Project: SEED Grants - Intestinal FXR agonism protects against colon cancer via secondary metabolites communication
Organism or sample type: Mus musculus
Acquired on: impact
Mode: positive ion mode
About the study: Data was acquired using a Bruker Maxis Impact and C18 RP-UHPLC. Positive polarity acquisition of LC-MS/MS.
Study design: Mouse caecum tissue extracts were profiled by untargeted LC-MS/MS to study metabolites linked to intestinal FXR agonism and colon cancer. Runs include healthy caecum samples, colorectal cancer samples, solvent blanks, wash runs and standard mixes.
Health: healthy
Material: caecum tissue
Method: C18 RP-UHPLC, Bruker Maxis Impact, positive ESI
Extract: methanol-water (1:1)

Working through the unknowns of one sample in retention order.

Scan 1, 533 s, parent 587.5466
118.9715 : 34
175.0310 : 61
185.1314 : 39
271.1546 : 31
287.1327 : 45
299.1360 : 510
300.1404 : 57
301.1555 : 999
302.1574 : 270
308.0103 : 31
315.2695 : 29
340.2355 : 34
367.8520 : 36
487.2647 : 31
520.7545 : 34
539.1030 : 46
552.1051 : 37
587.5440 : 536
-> Best ion formula, uncertain: C36H72N2NaO2+. Another ion of the same compound would help confirm this.

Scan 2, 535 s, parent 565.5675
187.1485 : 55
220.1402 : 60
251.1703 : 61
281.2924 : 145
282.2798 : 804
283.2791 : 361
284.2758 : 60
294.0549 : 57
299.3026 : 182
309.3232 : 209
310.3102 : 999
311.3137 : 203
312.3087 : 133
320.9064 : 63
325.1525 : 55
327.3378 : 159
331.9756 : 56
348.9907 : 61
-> The ion is C36H73N2O2+. A better scan would help confirm this.

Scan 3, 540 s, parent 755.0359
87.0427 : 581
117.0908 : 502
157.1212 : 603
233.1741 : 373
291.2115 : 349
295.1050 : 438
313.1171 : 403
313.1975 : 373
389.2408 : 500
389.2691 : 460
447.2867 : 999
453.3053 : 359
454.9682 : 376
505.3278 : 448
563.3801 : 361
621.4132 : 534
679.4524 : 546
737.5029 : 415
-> Fragments with one fitting formula: 117.0908 C6H13O2+.

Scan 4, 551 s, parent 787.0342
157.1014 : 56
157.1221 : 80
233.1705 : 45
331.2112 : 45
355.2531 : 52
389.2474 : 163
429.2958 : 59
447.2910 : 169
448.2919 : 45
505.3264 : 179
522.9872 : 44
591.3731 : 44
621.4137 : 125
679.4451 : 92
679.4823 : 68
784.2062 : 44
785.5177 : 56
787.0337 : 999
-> Fragments with one fitting formula: 157.1221 C9H17O2+, 157.1014 C12H13+.

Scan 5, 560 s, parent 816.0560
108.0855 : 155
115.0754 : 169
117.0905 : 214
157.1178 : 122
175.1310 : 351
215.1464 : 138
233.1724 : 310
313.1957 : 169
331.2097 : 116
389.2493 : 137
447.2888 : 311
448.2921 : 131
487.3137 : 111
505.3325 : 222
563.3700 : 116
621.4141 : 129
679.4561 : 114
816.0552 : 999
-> Fragments with one fitting formula: 117.0905 C6H13O2+, 115.0754 C6H11O2+.

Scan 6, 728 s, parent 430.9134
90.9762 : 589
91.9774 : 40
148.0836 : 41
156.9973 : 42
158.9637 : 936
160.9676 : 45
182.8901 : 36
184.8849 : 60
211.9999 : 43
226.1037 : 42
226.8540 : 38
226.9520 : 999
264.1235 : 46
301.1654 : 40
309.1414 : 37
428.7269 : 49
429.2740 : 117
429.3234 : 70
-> Reads as salt cluster ion (C6H6O12Na7+). (p = 0.84)

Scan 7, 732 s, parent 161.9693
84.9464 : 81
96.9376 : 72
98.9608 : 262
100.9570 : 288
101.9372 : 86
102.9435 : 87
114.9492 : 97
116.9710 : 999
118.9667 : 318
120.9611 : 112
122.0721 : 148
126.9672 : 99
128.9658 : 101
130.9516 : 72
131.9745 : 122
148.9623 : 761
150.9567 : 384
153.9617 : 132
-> Likely inorganic or metal-containing ion. (p = 0.80)

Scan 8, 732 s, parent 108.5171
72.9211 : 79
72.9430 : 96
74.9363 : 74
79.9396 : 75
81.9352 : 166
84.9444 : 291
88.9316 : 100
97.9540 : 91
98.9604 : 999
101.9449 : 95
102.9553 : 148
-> Likely inorganic or metal-containing ion. (p = 0.80)

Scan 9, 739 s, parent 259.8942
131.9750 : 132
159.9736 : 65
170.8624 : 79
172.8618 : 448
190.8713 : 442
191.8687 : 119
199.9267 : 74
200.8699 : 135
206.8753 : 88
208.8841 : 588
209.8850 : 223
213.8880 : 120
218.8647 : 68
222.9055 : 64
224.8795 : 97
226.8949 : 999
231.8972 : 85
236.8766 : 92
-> Likely inorganic or metal-containing ion. (p = 0.80)

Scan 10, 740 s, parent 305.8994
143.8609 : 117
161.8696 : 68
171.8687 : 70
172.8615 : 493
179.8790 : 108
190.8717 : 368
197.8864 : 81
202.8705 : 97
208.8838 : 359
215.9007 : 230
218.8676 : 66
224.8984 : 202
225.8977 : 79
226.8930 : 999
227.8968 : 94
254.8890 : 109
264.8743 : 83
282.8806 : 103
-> Likely inorganic or metal-containing ion. (p = 0.80)

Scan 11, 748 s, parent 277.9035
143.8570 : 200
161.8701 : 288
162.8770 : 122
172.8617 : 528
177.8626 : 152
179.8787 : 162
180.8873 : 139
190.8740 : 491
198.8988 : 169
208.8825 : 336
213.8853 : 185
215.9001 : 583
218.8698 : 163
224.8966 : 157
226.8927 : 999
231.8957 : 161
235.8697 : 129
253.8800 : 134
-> Likely inorganic or metal-containing ion. (p = 0.80)

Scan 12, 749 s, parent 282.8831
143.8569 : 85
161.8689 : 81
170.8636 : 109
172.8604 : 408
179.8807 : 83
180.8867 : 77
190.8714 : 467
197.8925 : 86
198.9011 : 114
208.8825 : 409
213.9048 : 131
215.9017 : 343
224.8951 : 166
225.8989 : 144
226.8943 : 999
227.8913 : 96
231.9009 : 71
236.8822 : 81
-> Likely inorganic or metal-containing ion. (p = 0.80)

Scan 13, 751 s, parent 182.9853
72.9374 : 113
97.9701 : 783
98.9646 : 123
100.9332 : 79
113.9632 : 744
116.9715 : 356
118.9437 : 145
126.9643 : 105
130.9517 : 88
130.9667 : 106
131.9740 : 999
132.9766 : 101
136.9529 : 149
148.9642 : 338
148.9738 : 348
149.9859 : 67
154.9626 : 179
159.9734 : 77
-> Likely inorganic or metal-containing ion. (p = 0.80)
